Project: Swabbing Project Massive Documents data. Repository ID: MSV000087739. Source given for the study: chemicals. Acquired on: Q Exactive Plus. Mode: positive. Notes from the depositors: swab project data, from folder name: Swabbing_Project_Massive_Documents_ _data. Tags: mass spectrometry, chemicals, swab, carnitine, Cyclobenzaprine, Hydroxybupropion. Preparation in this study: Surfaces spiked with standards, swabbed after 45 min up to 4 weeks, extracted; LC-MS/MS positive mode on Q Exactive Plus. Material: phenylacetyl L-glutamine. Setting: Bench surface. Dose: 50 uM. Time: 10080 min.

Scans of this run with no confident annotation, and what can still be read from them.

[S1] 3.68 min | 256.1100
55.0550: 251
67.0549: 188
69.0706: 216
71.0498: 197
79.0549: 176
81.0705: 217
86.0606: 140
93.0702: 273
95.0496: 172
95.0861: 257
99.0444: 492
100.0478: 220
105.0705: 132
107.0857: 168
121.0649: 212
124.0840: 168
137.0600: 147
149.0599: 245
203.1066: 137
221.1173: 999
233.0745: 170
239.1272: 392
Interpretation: Low-mass fragments fit 107.0857 C8H11+, 105.0705 C8H9+, 95.0861 C7H11+, 93.0702 C7H9+, 86.0606 C4H8NO+, 81.0705 C6H9+, 79.0549 C6H7+, 71.0498 C4H7O+, 69.0706 C5H9+, 67.0549 C5H7+, 55.0550 C4H7+. No formula scored well. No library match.

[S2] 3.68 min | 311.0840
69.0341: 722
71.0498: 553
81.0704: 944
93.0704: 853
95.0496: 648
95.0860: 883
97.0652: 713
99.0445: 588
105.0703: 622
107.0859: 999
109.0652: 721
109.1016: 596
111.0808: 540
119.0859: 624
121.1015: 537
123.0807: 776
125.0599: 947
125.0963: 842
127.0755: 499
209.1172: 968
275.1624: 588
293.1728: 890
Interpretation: [M+H]+ of C12H14N4O4S; probably Sulfadimethoxine, COc1cc(NS(=O)(=O)c2ccc(N)cc2)nc(OC)n1 or a near isomer. A better scan would help confirm this. Estimated probability 0.82.
Ranked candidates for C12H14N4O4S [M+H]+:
Sulfadimethoxine, COc1cc(NS(=O)(=O)c2ccc(N)cc2)nc(OC)n1, p=0.35
Sulfadoxine, COc1ncnc(NS(=O)(=O)c2ccc(N)cc2)c1OC, p=0.07
sulphamoprine, COc1cc(OC)nc(NS(=O)(=O)c2ccc(N)cc2)n1, p=0.05
none of these, p=0.53
Peak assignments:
69.0341 = C4H5O+
71.0498 = C4H7O+
81.0704 = C6H9+
93.0704 = C7H9+
95.0496 = C6H7O+
95.0860 = C7H11+
97.0652 = C6H9O+
99.0445 = C5H7O2+
105.0703 = C8H9+
107.0859 = C8H11+
109.0652 = C7H9O+
109.1016 = C8H13+
111.0808 = C7H11O+
119.0859 = C9H11+
121.1015 = C9H13+
123.0807 = C8H11O+
125.0599 = C7H9O2+
125.0963 = C8H13O+
127.0755 = C7H11O2+
209.1172 = C10H15N3O2+•

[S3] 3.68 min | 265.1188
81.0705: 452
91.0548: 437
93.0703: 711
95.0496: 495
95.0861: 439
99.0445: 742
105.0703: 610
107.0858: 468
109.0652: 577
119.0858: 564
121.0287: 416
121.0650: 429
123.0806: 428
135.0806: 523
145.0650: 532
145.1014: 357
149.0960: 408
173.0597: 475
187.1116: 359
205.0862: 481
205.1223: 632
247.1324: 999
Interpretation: Ion formula C13H17N2O4+; adduct and structure open. Class: Carboxylic acids and derivatives. A better scan would help confirm this. Estimated probability 0.98.
Peak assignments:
81.0705 = C6H9+
91.0548 = C7H7+
93.0703 = C7H9+
95.0496 = C6H7O+
95.0861 = C7H11+
99.0445 = C5H7O2+
105.0703 = C8H9+
107.0858 = C8H11+
109.0652 = C7H9O+
119.0858 = C9H11+
121.0287 = C7H5O2+
121.0650 = C8H9O+
123.0806 = C8H11O+
135.0806 = C9H11O+
145.0650 = C10H9O+
145.1014 = C11H13+
149.0960 = C10H13O+
173.0597 = C11H9O2+ (C2H8N2O2 lost)
205.0862 = C12H13O3+ (CH4N2O lost)

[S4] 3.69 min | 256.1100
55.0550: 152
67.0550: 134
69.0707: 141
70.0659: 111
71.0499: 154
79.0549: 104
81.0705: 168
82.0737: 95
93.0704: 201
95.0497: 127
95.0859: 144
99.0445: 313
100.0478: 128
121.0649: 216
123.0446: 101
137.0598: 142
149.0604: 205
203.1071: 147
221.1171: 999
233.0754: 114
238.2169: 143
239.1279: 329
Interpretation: Tentative composition C13H19ClNO2+. The call may need more than this one scan. Estimated probability 0.54.
Ranked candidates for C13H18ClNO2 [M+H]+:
Radafaxine, CC1NC(C)(C)COC1(O)c1cccc(Cl)c1, p=0.12
hydroxybupropion, CC(NC(C)(C)CO)C(=O)c1cccc(Cl)c1, p=0.03
none of these, p=0.85
Peak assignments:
55.0550 = C4H7+
67.0550 = C5H7+
69.0707 = C5H9+
70.0659 = C4H8N+
71.0499 = C4H7O+
79.0549 = C6H7+
81.0705 = C6H9+
93.0704 = C7H9+
95.0497 = C6H7O+
95.0859 = C7H11+
99.0445 = C5H7O2+
121.0649 = C8H9O+
123.0446 = C7H7O2+
137.0598 = C8H9O2+
149.0604 = C9H9O2+

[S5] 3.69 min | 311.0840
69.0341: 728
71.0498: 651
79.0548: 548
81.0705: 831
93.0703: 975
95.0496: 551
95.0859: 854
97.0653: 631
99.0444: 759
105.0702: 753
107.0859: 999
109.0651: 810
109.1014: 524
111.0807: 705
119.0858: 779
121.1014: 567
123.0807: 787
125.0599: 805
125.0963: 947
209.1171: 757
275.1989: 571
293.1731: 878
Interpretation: [M+H]+ of C12H14N4O4S; probably Sulfadimethoxine, COc1cc(NS(=O)(=O)c2ccc(N)cc2)nc(OC)n1 or a near isomer. A better scan would help confirm this. Estimated probability 0.80.
Ranked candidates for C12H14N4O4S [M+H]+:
Sulfadimethoxine, COc1cc(NS(=O)(=O)c2ccc(N)cc2)nc(OC)n1, p=0.35
Sulfadoxine, COc1ncnc(NS(=O)(=O)c2ccc(N)cc2)c1OC, p=0.07
sulphamoprine, COc1cc(OC)nc(NS(=O)(=O)c2ccc(N)cc2)n1, p=0.05
none of these, p=0.53
Peak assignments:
69.0341 = C4H5O+
71.0498 = C4H7O+
79.0548 = C6H7+
81.0705 = C6H9+
93.0703 = C7H9+
95.0496 = C6H7O+
95.0859 = C7H11+
97.0653 = C6H9O+
99.0444 = C5H7O2+
105.0702 = C8H9+
107.0859 = C8H11+
109.0651 = C7H9O+
109.1014 = C8H13+
111.0807 = C7H11O+
119.0858 = C9H11+
121.1014 = C9H13+
123.0807 = C8H11O+
125.0599 = C7H9O2+
125.0963 = C8H13O+
209.1171 = C10H15N3O2+•

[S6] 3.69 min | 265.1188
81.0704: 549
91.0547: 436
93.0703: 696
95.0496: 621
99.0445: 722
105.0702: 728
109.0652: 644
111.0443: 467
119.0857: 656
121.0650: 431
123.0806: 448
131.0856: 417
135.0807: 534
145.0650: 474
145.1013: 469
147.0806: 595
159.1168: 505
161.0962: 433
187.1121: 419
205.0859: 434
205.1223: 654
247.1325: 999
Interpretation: Ion formula C13H17N2O4+; adduct and structure open. Class: Carboxylic acids and derivatives. A better scan would help confirm this. Estimated probability 0.98.
Peak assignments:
81.0704 = C6H9+
91.0547 = C7H7+
93.0703 = C7H9+
95.0496 = C6H7O+
99.0445 = C5H7O2+
105.0702 = C8H9+
109.0652 = C7H9O+
111.0443 = C6H7O2+
119.0857 = C9H11+
121.0650 = C8H9O+
123.0806 = C8H11O+
131.0856 = C10H11+
135.0807 = C9H11O+
145.0650 = C10H9O+
145.1013 = C11H13+
147.0806 = C10H11O+
159.1168 = C12H15+
161.0962 = C11H13O+
205.0859 = C12H13O3+ (CH4N2O lost)

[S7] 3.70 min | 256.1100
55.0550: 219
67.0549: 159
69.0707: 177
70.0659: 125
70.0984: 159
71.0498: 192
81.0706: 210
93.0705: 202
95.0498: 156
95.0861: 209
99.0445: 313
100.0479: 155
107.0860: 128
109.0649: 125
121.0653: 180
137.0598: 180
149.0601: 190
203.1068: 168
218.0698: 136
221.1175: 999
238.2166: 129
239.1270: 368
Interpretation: Low-mass fragments fit 107.0860 C8H11+, 95.0861 C7H11+, 95.0498 C6H7O+, 93.0705 C7H9+, 81.0706 C6H9+, 71.0498 C4H7O+, 70.0659 C4H8N+, 69.0707 C5H9+, 67.0549 C5H7+, 55.0550 C4H7+. No formula scored well. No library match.

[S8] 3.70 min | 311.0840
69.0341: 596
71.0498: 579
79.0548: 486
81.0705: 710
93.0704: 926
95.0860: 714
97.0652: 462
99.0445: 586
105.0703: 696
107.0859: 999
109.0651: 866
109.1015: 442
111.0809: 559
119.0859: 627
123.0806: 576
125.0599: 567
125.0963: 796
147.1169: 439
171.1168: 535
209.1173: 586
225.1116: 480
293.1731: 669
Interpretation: [M+H]+ of C12H14N4O4S; probably Sulfadimethoxine, COc1cc(NS(=O)(=O)c2ccc(N)cc2)nc(OC)n1 or a near isomer. A better scan would help confirm this. Estimated probability 0.79.
Ranked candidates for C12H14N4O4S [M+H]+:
Sulfadimethoxine, COc1cc(NS(=O)(=O)c2ccc(N)cc2)nc(OC)n1, p=0.35
Sulfadoxine, COc1ncnc(NS(=O)(=O)c2ccc(N)cc2)c1OC, p=0.07
sulphamoprine, COc1cc(OC)nc(NS(=O)(=O)c2ccc(N)cc2)n1, p=0.05
none of these, p=0.53
Peak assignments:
69.0341 = C4H5O+
71.0498 = C4H7O+
79.0548 = C6H7+
81.0705 = C6H9+
93.0704 = C7H9+
95.0860 = C7H11+
97.0652 = C6H9O+
99.0445 = C5H7O2+
105.0703 = C8H9+
107.0859 = C8H11+
109.0651 = C7H9O+
109.1015 = C8H13+
111.0809 = C7H11O+
119.0859 = C9H11+
123.0806 = C8H11O+
125.0599 = C7H9O2+
125.0963 = C8H13O+
209.1173 = C10H15N3O2+•
225.1116 = C10H15N3O3+•

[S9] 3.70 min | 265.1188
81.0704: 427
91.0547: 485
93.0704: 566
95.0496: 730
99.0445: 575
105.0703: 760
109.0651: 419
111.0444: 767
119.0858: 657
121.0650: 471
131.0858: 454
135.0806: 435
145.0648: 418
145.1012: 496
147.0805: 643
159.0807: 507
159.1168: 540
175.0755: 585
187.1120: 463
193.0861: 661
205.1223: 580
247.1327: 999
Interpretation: Ion formula C13H17N2O4+; adduct and structure open. Estimated probability 0.93.
Peak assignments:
81.0704 = C6H9+
91.0547 = C7H7+
93.0704 = C7H9+
95.0496 = C6H7O+
99.0445 = C5H7O2+
105.0703 = C8H9+
109.0651 = C7H9O+
111.0444 = C6H7O2+
119.0858 = C9H11+
121.0650 = C8H9O+
131.0858 = C10H11+
135.0806 = C9H11O+
145.0648 = C10H9O+
145.1012 = C11H13+
147.0805 = C10H11O+
159.0807 = C11H11O+
159.1168 = C12H15+
175.0755 = C11H11O2+ (C2H6N2O2 lost)
193.0861 = C11H13O3+ (C2H4N2O lost)

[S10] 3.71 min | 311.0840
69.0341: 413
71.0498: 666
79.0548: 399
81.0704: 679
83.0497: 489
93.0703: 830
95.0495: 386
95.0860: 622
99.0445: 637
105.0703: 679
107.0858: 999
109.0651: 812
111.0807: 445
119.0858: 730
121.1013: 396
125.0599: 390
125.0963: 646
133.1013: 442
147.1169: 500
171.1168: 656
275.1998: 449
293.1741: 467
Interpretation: [M+H]+ of C12H14N4O4S; probably Sulfadimethoxine, COc1cc(NS(=O)(=O)c2ccc(N)cc2)nc(OC)n1 or a near isomer. Class: Benzene and substituted derivatives. A better scan would help confirm this. Estimated probability 0.85.
Ranked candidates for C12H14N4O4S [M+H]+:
Sulfadimethoxine, COc1cc(NS(=O)(=O)c2ccc(N)cc2)nc(OC)n1, p=0.35
Sulfadoxine, COc1ncnc(NS(=O)(=O)c2ccc(N)cc2)c1OC, p=0.07
sulphamoprine, COc1cc(OC)nc(NS(=O)(=O)c2ccc(N)cc2)n1, p=0.05
none of these, p=0.53
Peak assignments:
69.0341 = C4H5O+
71.0498 = C4H7O+
79.0548 = C6H7+
81.0704 = C6H9+
83.0497 = C5H7O+
93.0703 = C7H9+
95.0495 = C6H7O+
95.0860 = C7H11+
99.0445 = C5H7O2+
105.0703 = C8H9+
107.0858 = C8H11+
109.0651 = C7H9O+
111.0807 = C7H11O+
119.0858 = C9H11+
121.1013 = C9H13+
125.0599 = C7H9O2+
125.0963 = C8H13O+
133.1013 = C10H13+

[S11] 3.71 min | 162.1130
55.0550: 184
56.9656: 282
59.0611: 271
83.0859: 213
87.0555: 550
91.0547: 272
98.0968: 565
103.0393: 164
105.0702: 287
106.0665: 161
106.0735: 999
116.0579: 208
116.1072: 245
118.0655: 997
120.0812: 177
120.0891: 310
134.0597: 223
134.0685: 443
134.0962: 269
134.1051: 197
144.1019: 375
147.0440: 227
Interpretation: Ion formula C7H16NO3+; adduct and structure open. A better scan would help confirm this.

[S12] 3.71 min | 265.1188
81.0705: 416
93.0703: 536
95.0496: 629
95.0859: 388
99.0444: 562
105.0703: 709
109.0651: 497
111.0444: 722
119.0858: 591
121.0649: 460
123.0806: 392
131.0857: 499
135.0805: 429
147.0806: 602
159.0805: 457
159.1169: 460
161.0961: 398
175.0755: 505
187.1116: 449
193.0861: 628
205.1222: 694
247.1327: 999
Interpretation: Ion formula C13H17N2O4+; adduct and structure open. Class: Carboxylic acids and derivatives. A better scan would help confirm this. Estimated probability 0.98.
Peak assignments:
81.0705 = C6H9+
93.0703 = C7H9+
95.0496 = C6H7O+
95.0859 = C7H11+
99.0444 = C5H7O2+
105.0703 = C8H9+
109.0651 = C7H9O+
111.0444 = C6H7O2+
119.0858 = C9H11+
121.0649 = C8H9O+
123.0806 = C8H11O+
131.0857 = C10H11+
135.0805 = C9H11O+
147.0806 = C10H11O+
159.0805 = C11H11O+
159.1169 = C12H15+
161.0961 = C11H13O+
175.0755 = C11H11O2+ (C2H6N2O2 lost)
193.0861 = C11H13O3+ (C2H4N2O lost)

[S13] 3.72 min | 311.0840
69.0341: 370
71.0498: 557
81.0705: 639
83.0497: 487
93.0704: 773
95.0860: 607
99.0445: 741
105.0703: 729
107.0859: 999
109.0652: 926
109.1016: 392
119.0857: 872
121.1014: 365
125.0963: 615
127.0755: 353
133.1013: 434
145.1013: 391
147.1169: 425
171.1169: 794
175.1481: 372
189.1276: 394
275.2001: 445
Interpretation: [M+H]+ of C12H14N4O4S; probably Sulfadimethoxine, COc1cc(NS(=O)(=O)c2ccc(N)cc2)nc(OC)n1 or a near isomer. A better scan would help confirm this. Estimated probability 0.79.
Ranked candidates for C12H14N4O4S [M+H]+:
Sulfadimethoxine, COc1cc(NS(=O)(=O)c2ccc(N)cc2)nc(OC)n1, p=0.35
Sulfadoxine, COc1ncnc(NS(=O)(=O)c2ccc(N)cc2)c1OC, p=0.07
sulphamoprine, COc1cc(OC)nc(NS(=O)(=O)c2ccc(N)cc2)n1, p=0.05
none of these, p=0.53
Peak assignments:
69.0341 = C4H5O+
71.0498 = C4H7O+
81.0705 = C6H9+
83.0497 = C5H7O+
93.0704 = C7H9+
95.0860 = C7H11+
99.0445 = C5H7O2+
105.0703 = C8H9+
107.0859 = C8H11+
109.0652 = C7H9O+
109.1016 = C8H13+
119.0857 = C9H11+
121.1014 = C9H13+
125.0963 = C8H13O+
127.0755 = C7H11O2+
133.1013 = C10H13+
189.1276 = C11H15N3+•

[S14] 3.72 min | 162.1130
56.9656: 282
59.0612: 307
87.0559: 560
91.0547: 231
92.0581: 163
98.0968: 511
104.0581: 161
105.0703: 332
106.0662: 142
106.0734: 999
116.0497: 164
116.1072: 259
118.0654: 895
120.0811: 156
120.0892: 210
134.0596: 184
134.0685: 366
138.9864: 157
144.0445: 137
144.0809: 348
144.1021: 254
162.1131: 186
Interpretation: Ion formula C7H16NO3+; adduct and structure open.

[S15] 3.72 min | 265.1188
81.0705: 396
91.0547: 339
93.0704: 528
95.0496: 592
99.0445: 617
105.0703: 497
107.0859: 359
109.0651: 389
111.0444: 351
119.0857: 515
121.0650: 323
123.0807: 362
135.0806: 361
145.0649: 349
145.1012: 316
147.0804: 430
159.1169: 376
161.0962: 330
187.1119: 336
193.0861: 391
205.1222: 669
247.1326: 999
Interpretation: Ion formula C13H17N2O4+; adduct and structure open. Class: Carboxylic acids and derivatives. A better scan would help confirm this. Estimated probability 0.98.
Peak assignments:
81.0705 = C6H9+
91.0547 = C7H7+
93.0704 = C7H9+
95.0496 = C6H7O+
99.0445 = C5H7O2+
105.0703 = C8H9+
107.0859 = C8H11+
109.0651 = C7H9O+
111.0444 = C6H7O2+
119.0857 = C9H11+
121.0650 = C8H9O+
123.0807 = C8H11O+
135.0806 = C9H11O+
145.0649 = C10H9O+
145.1012 = C11H13+
147.0804 = C10H11O+
159.1169 = C12H15+
161.0962 = C11H13O+
193.0861 = C11H13O3+ (C2H4N2O lost)

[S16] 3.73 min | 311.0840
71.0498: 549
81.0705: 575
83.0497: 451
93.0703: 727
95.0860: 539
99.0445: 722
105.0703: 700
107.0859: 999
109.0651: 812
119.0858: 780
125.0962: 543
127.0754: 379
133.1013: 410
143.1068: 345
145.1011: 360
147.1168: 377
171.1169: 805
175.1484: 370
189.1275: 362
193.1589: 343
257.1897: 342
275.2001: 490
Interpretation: [M+H]+ of C12H14N4O4S; probably Sulfadimethoxine, COc1cc(NS(=O)(=O)c2ccc(N)cc2)nc(OC)n1 or a near isomer. A better scan would help confirm this. Estimated probability 0.81.
Ranked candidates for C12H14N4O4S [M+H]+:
Sulfadimethoxine, COc1cc(NS(=O)(=O)c2ccc(N)cc2)nc(OC)n1, p=0.35
Sulfadoxine, COc1ncnc(NS(=O)(=O)c2ccc(N)cc2)c1OC, p=0.07
sulphamoprine, COc1cc(OC)nc(NS(=O)(=O)c2ccc(N)cc2)n1, p=0.05
none of these, p=0.53
Peak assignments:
71.0498 = C4H7O+
81.0705 = C6H9+
83.0497 = C5H7O+
93.0703 = C7H9+
95.0860 = C7H11+
99.0445 = C5H7O2+
105.0703 = C8H9+
107.0859 = C8H11+
109.0651 = C7H9O+
119.0858 = C9H11+
125.0962 = C8H13O+
127.0754 = C7H11O2+
133.1013 = C10H13+
189.1275 = C11H15N3+•

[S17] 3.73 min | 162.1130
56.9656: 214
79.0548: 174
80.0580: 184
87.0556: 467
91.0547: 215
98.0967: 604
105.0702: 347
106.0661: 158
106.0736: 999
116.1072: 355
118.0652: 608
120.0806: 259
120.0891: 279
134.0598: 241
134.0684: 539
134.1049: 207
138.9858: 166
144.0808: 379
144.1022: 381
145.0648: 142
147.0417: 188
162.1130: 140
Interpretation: Ion formula C7H16NO3+; adduct and structure open. A better scan would help confirm this.

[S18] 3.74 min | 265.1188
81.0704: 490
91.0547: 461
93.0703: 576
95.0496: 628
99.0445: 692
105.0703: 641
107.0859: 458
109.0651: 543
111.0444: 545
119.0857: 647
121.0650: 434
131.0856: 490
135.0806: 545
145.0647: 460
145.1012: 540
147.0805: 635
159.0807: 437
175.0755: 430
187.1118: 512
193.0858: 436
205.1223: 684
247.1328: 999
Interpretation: Ion formula C13H17N2O4+; adduct and structure open. Class: Carboxylic acids and derivatives. A better scan would help confirm this. Estimated probability 0.98.
Peak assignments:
81.0704 = C6H9+
91.0547 = C7H7+
93.0703 = C7H9+
95.0496 = C6H7O+
99.0445 = C5H7O2+
105.0703 = C8H9+
107.0859 = C8H11+
109.0651 = C7H9O+
111.0444 = C6H7O2+
119.0857 = C9H11+
121.0650 = C8H9O+
131.0856 = C10H11+
135.0806 = C9H11O+
145.0647 = C10H9O+
145.1012 = C11H13+
147.0805 = C10H11O+
159.0807 = C11H11O+
175.0755 = C11H11O2+ (C2H6N2O2 lost)
193.0858 = C11H13O3+ (C2H4N2O lost)

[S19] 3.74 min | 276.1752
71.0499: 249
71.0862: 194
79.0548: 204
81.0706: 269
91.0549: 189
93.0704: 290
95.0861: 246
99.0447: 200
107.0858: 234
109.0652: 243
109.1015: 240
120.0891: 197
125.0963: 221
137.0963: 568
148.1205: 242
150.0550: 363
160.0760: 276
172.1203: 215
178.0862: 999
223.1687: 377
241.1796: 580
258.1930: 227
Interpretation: Tentative composition C20H22N+. The call may need more than this one scan. Much of the strong signal is not assigned to this ion.

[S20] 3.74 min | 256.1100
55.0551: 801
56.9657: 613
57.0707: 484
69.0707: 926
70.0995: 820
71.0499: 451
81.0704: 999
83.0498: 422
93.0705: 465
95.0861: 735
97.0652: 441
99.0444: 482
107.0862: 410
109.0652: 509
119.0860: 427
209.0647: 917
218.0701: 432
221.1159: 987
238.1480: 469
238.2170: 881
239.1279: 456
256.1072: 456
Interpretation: Low-mass fragments fit 119.0860 C9H11+, 107.0862 C8H11+, 95.0861 C7H11+, 93.0705 C7H9+, 83.0498 C5H7O+, 81.0704 C6H9+, 71.0499 C4H7O+, 69.0707 C5H9+, 57.0707 C4H9+, 55.0551 C4H7+. No formula scored well. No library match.

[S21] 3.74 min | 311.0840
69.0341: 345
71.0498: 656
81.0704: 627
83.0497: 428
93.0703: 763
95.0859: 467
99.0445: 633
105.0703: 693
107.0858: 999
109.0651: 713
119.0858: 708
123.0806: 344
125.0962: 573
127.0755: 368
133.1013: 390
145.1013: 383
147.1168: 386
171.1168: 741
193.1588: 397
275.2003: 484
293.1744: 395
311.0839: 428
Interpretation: [M+H]+ of C12H14N4O4S; probably Sulfadimethoxine, COc1cc(NS(=O)(=O)c2ccc(N)cc2)nc(OC)n1 or a near isomer. A better scan would help confirm this. Estimated probability 0.83.
Ranked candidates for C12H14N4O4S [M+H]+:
Sulfadimethoxine, COc1cc(NS(=O)(=O)c2ccc(N)cc2)nc(OC)n1, p=0.35
Sulfadoxine, COc1ncnc(NS(=O)(=O)c2ccc(N)cc2)c1OC, p=0.07
sulphamoprine, COc1cc(OC)nc(NS(=O)(=O)c2ccc(N)cc2)n1, p=0.05
none of these, p=0.53
Peak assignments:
69.0341 = C4H5O+
71.0498 = C4H7O+
81.0704 = C6H9+
83.0497 = C5H7O+
93.0703 = C7H9+
95.0859 = C7H11+
99.0445 = C5H7O2+
105.0703 = C8H9+
107.0858 = C8H11+
109.0651 = C7H9O+
119.0858 = C9H11+
123.0806 = C8H11O+
125.0962 = C8H13O+
127.0755 = C7H11O2+
133.1013 = C10H13+
311.0839 = precursor

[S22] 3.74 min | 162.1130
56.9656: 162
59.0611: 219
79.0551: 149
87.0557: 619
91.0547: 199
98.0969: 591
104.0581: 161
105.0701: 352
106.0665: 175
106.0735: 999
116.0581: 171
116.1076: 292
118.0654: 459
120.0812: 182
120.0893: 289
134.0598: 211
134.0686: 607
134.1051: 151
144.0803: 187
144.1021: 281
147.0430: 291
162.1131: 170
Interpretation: Ion formula C7H16NO3+; adduct and structure open.
